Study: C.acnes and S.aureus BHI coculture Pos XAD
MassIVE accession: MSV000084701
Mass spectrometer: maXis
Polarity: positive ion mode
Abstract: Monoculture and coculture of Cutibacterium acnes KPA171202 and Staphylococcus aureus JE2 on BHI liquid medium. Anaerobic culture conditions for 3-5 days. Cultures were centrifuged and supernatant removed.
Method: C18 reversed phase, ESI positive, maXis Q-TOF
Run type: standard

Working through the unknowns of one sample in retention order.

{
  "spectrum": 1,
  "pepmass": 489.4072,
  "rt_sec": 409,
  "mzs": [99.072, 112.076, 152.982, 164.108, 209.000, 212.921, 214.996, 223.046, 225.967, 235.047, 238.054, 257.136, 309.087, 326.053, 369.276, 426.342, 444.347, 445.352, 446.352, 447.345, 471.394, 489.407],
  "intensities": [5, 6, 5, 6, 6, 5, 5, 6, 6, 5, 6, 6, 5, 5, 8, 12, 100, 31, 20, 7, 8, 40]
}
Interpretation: Losses from the precursor: C2H7N to 444.347. Small ions: 112.076 C6H10NO+.

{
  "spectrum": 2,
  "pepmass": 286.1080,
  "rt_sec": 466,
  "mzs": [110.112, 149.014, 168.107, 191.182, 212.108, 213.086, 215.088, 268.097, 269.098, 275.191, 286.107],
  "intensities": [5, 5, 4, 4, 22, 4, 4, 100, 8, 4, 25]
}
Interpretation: Losses from the precursor: H2O to 268.097, C2H2O3 to 212.108.

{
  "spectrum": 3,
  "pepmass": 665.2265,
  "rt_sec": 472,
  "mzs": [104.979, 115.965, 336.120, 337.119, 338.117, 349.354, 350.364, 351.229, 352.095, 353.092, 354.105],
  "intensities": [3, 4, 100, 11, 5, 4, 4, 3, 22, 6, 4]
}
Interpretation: Tentative composition C36H38KN2O8+. This ion alone may not settle the call. (p = 0.55).
Assigned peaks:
338.117 C23H16NO2+

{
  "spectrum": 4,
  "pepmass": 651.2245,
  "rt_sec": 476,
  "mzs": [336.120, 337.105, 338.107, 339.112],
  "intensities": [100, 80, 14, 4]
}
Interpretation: Tentative formulas, best first: C29H40NaO15+ (100% of fragment height).

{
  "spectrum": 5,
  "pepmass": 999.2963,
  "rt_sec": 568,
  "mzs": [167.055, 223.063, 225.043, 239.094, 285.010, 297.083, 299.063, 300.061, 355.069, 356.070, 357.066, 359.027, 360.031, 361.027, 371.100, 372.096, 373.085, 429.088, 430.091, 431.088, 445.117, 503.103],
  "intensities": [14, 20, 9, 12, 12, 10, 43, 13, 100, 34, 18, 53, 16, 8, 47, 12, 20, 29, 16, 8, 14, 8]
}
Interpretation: Likely siloxane background ion. (p = 0.95)

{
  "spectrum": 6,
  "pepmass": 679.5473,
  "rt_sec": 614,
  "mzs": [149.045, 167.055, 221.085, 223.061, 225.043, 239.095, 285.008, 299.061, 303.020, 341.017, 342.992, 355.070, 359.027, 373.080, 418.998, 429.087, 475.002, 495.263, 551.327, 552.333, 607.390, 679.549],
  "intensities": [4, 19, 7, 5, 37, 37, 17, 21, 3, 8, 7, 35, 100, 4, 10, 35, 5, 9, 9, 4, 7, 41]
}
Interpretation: Likely siloxane background ion. (p = 0.95)

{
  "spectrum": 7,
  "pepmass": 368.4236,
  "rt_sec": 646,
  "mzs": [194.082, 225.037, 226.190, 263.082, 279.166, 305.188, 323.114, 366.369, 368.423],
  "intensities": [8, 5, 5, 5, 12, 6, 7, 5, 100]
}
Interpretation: Tentative composition C25H54N+.

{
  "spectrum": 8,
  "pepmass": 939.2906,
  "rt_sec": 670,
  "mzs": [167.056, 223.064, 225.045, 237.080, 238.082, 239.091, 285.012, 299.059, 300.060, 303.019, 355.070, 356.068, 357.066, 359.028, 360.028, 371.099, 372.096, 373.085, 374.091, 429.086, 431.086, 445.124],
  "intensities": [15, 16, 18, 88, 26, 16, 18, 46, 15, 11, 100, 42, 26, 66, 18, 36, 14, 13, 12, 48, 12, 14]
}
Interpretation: Likely siloxane background ion. (p = 0.95)
